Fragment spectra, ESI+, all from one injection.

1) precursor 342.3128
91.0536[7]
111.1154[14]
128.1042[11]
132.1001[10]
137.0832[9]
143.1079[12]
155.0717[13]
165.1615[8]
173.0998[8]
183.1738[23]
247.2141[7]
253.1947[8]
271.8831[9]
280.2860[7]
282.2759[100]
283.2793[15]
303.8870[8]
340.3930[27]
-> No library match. No confident formula. Low-mass fragments fit 91.0536 C7H7+. Elutes at 7.3 min.

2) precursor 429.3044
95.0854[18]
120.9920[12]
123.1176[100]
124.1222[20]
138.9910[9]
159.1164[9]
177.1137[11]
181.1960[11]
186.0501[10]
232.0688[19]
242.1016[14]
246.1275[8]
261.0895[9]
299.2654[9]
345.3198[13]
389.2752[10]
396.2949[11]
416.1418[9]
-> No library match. No confident formula. Low-mass fragments fit 159.1164 C12H15+, 123.1176 C9H15+, 95.0854 C7H11+. Elutes at 7.3 min.

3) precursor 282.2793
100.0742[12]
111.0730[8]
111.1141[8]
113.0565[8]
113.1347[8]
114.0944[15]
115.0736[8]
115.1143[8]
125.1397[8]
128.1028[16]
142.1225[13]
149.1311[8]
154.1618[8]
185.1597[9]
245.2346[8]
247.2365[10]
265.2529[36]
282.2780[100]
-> A weak lead: FA 18:1 amide, C18H35NO, [M+H]+. Elutes at 7.4 min.

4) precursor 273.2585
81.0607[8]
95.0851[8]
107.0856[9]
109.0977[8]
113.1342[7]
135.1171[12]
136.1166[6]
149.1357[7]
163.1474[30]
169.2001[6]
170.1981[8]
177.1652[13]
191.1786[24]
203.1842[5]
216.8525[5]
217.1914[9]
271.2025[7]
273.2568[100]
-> Composition C20H33+; not identified further. Elutes at 7.4 min.

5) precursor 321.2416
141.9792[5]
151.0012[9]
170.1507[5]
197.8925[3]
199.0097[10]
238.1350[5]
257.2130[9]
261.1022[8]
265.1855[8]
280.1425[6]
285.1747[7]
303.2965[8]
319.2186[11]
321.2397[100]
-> Best ion formula, uncertain: C18H34NaO3+. Another ion of the same compound would help confirm this. Elutes at 7.4 min.

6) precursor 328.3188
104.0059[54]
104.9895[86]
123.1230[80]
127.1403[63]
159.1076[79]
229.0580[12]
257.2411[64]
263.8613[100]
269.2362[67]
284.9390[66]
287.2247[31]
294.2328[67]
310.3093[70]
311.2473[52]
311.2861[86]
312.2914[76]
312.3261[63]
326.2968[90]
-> Best ion formula, uncertain: C20H42NO2+. A better scan would help confirm this. Elutes at 7.4 min.

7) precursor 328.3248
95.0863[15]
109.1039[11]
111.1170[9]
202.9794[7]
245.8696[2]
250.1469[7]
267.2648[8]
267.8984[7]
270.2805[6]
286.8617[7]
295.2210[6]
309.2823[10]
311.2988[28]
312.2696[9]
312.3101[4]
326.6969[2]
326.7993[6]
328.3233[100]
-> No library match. No confident formula. Mass differences fit NH3 to 311.2988. Low-mass fragments fit 111.1170 C8H15+, 95.0863 C7H11+. Elutes at 7.4 min.

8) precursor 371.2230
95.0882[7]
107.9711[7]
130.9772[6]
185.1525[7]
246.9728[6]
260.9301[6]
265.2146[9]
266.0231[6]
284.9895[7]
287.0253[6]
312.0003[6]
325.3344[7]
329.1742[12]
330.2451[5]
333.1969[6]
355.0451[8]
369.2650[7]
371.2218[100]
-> Best ion formula, uncertain: C23H31O4+. A better scan would help confirm this. Elutes at 7.5 min.

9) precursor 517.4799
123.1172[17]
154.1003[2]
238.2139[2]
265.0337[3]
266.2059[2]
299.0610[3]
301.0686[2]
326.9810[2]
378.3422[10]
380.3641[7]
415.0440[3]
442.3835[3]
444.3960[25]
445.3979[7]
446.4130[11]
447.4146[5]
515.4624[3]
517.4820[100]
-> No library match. No confident formula. Low-mass fragments fit 123.1172 C9H15+. Elutes at 7.5 min.

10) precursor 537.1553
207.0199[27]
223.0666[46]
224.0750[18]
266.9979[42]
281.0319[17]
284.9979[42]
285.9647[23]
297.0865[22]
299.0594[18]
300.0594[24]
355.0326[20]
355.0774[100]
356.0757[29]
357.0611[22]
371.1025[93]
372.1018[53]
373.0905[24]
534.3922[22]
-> Reads as siloxane background ion. A better scan would help confirm this. Elutes at 7.5 min.

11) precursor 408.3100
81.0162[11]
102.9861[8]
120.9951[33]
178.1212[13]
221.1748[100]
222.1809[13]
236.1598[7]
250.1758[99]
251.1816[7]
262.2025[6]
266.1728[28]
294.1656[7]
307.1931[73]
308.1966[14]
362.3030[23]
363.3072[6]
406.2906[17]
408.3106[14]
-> Best ion formula, uncertain: C24H42NO4+. A better scan would help confirm this. Elutes at 7.5 min.

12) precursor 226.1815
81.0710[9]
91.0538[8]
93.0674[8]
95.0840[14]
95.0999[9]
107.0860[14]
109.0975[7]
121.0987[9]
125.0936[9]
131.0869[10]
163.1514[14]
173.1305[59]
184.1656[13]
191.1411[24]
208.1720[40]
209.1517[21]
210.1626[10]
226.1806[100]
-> Composition C13H24NO2+; not identified further. A better scan would help confirm this. Elutes at 7.5 min.

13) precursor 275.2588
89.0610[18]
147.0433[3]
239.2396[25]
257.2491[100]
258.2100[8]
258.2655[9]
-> Best ion formula, uncertain: C16H35O3+. May be an in-source fragment. Elutes at 7.5 min.
Assigned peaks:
  257.2491 C16H33O2+ (loss of H2O)

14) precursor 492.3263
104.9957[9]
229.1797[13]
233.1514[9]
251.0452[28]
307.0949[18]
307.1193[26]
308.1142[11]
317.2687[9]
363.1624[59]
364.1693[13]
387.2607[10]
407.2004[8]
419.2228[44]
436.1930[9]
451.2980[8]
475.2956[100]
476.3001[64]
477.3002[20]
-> Best ion formula, uncertain: C30H42N3O3+. A better scan would help confirm this. Elutes at 7.6 min.
Assigned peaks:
  229.1797 C13H25O3+
  307.1193 C19H17NO3+•
  308.1142 C18H16N2O3+•
  451.2980 C28H39N2O3+ (loss of C2H3N)
  475.2956 C30H39N2O3+ (loss of NH3)
  476.3001 C30H40N2O3+•

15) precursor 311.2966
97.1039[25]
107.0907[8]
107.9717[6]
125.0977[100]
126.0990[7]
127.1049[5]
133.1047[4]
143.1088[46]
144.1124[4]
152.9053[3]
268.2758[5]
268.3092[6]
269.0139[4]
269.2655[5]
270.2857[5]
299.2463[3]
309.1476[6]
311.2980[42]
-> Best ion formula, uncertain: C20H39O2+. A better scan would help confirm this. Much of the strong signal is not assigned to this ion. Elutes at 7.6 min.

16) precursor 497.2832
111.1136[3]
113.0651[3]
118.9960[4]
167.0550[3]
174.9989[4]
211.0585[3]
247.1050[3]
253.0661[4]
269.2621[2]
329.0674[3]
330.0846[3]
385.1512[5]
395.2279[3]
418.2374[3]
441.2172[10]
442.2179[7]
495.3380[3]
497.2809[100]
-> Best ion formula, uncertain: C28H43NaO4P+. Another ion of the same compound would help confirm this. Elutes at 7.6 min.

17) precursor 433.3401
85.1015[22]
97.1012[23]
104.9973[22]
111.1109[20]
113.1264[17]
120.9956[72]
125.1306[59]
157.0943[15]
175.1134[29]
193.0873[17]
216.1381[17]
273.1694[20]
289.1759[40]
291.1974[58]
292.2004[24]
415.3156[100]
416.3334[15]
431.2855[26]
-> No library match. No confident formula. Low-mass fragments fit 97.1012 C7H13+, 85.1015 C6H13+. Elutes at 7.6 min.

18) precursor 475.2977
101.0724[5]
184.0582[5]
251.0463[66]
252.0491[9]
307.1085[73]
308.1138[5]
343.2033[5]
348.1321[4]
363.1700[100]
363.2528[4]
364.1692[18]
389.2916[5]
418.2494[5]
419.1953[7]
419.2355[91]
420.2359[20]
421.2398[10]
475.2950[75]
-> Tentatively bis(2,4-ditert-butylphenyl) hydrogen phosphate, CC(C)(C)c1ccc(OP(=O)(O)Oc2ccc(C(C)(C)C)cc2C(C)(C)C)c(C(C)(C)C)c1 (C28H43O4P, [M+H]+). Elutes at 7.6 min.
Ranked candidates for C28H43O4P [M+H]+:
  0.54 bis(2,4-ditert-butylphenyl) hydrogen phosphate, CC(C)(C)c1ccc(OP(=O)(O)Oc2ccc(C(C)(C)C)cc2C(C)(C)C)c(C(C)(C)C)c1
  0.04 bis(3,5-ditert-butylphenyl) hydrogen phosphate, CC(C)(C)c1cc(OP(=O)(O)Oc2cc(C(C)(C)C)cc(C(C)(C)C)c2)cc(C(C)(C)C)c1
  0.42 other
Assigned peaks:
  251.0463 C12H12O4P+
  307.1085 C16H20O4P+
  363.1700 C20H28O4P+
  419.2355 C24H36O4P+ (loss of C4H8)
  475.2950 C28H44O4P+ precursor

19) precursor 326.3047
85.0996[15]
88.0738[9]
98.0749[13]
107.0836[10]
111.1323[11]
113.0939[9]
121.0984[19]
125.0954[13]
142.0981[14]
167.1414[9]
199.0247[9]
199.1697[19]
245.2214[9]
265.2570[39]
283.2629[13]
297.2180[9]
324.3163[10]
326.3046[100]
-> Best ion formula, uncertain: C20H40NO2+. Elutes at 7.6 min.

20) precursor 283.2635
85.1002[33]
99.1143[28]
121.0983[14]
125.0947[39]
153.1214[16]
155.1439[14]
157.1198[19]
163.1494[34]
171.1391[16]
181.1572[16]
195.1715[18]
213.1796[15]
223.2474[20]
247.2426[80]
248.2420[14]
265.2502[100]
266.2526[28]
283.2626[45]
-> Composition C18H35O2+; not identified further. A better scan would help confirm this. Elutes at 7.6 min.

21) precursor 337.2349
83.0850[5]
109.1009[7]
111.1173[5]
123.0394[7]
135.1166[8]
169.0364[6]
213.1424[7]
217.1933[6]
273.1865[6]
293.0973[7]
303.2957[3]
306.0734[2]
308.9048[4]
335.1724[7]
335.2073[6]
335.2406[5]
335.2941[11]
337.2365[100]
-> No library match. No confident formula. Low-mass fragments fit 135.1166 C10H15+, 111.1173 C8H15+, 109.1009 C8H13+, 83.0850 C6H11+. Elutes at 7.7 min.

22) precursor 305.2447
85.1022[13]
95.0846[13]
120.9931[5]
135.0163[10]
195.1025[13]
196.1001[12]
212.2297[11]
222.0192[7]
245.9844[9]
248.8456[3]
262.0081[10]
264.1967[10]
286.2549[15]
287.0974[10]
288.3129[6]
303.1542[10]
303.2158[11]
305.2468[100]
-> Composition C18H34NaO2+; not identified further. Another ion of the same compound would help confirm this. Elutes at 7.7 min.

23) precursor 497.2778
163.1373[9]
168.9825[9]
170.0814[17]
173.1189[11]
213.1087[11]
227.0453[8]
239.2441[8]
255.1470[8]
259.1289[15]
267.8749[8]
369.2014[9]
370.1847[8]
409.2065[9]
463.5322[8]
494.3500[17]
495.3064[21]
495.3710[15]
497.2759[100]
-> Best ion formula, uncertain: C28H43NaO4P+. Another ion of the same compound would help confirm this. Elutes at 7.7 min.

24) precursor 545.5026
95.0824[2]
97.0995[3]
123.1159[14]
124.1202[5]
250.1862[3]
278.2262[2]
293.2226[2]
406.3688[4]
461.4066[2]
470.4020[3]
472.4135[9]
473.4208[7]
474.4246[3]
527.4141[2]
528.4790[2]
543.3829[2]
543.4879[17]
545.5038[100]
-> Best ion formula, uncertain: C33H66N2NaO2+. Elutes at 7.7 min.

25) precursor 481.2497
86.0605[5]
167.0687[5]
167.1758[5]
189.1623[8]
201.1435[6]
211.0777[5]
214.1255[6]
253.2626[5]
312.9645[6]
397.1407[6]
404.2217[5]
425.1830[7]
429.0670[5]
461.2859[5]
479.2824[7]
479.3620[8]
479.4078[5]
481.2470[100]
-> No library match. No confident formula. Low-mass fragments fit 86.0605 C4H8NO+. Elutes at 7.7 min.

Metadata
Source: Homo sapiens
Instrument: maXis
Study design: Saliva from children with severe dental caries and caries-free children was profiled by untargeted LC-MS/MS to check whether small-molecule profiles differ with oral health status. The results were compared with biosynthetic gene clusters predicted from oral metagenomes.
Clinical group: healthy, caries free
Dentition stage: Mixed
Extract: methanol-water (4:1)
Material: saliva
Method: C18 reverse phase, ESI positive, maXis
Title: Children Saliva
